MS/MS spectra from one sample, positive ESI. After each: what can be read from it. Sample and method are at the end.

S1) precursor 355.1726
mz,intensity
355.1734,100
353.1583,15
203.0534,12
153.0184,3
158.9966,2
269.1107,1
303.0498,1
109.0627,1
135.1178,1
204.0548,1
The ion is C16H28NaO7+. This scan alone may not settle the call. It comes off at 196 s.

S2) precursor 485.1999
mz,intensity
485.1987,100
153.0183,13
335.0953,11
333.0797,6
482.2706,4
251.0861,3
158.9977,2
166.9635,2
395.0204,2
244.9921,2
Tentative composition C21H34NaO11+. Estimated probability 0.78. It comes off at 197 s.
Peaks:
- 485.1987 C21H34NaO11+ precursor
- 335.0953 C11H20NaO10+
- 333.0797 C11H18NaO10+
- 251.0861 C20H11+
- 244.9921 C8H5O9+
- 153.0183 C7H5O4+

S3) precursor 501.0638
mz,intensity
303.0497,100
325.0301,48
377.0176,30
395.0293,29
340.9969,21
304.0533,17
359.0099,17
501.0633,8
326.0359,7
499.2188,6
Tentatively Quercetin-3-O-glucuronide, O=C(O)C1OC(Oc2c(-c3ccc(O)c(O)c3)oc3cc(O)cc(O)c3c2=O)C(O)C(O)C1O or a related isomer (C21H18O13, [M+Na]+). It comes off at 207 s.

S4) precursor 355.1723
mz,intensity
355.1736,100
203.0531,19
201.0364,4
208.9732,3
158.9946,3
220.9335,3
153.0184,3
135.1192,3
Likely formula C16H28O7 ([M+Na]+, ion C16H28NaO7+). Estimated probability 0.70. It comes off at 224 s.
Ranked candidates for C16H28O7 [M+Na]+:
- CC(C)C1(OC2OC(CO)C(O)C(O)C2O)CC=C(CO)CC1 0.17
- C=CC(C)(CCC=C(C)CO)OC1OC(CO)C(O)C(O)C1O 0.05
- p-Menth-1-ene-4,6-diol 4-glucoside, CC1=CCC(OC2OC(CO)C(O)C(O)C2O)(C(C)C)CC1O 0.03
- something else 0.75
Peaks:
- 355.1736 C16H28NaO7+ precursor
- 203.0531 C6H12NaO6+
- 201.0364 C6H10NaO6+
- 153.0184 C7H5O4+

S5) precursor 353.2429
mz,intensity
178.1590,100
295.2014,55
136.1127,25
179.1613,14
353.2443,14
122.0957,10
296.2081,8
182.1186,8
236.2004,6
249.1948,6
Tentative composition C19H33N2O4+. Estimated probability 0.51. It comes off at 268 s.
Peaks:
- 353.2443 C19H33N2O4+ precursor
- 295.2014 C16H27N2O3+ loss of C3H6O
- 236.2004 C15H26NO+
- 182.1186 C10H16NO2+
- 178.1590 C12H20N+
- 136.1127 C9H14N+
- 122.0957 C8H12N+

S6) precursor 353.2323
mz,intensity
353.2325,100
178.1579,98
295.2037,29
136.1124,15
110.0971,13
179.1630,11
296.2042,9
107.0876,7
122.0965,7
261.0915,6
By mass alone: 136.1124 C9H14N+, 122.0965 C8H12N+, 110.0971 C7H12N+. Formula: undetermined. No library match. It comes off at 287 s.

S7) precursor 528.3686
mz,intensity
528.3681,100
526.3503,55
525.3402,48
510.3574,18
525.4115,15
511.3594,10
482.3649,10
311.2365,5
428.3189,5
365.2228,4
Tentative composition C32H50NO5+. It comes off at 362 s.

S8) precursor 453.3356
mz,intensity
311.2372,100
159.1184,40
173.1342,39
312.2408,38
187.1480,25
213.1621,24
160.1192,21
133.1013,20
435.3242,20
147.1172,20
Likely formula C30H44O3 ([M+H]+, ion C30H45O3+). Class: Prenol lipids. Estimated probability 0.78. It comes off at 414 s.
Ranked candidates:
- CC(=CCCC(CO)C1CCC2(C)C3=C(CCC12C)C1(C)CCC(=O)C(C)(C)C1CC3)C(=O)O as [M+H-H2O]+ 0.09
- CC(=CC=CC(C)C1CCC2(C)C3CCC4C(C)(C)C(=O)CCC45CC35CCC12C)C(=O)O as [M+H]+ 0.07
- Ganodermalactone X, CC1=CCC(C(C)C2CCC3(C)C4=C(CCC23C)C2(C)CCC(=O)C(C)(C)C2CC4)OC1=O as [M+H]+ 0.07
- something else 0.77
Peaks:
- 311.2372 C22H31O+
- 187.1480 C14H19+
- 147.1172 C11H15+
- 133.1013 C10H13+

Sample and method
Source: Acinonyx jubatus
Mass spectrometer: maXis
Dataset: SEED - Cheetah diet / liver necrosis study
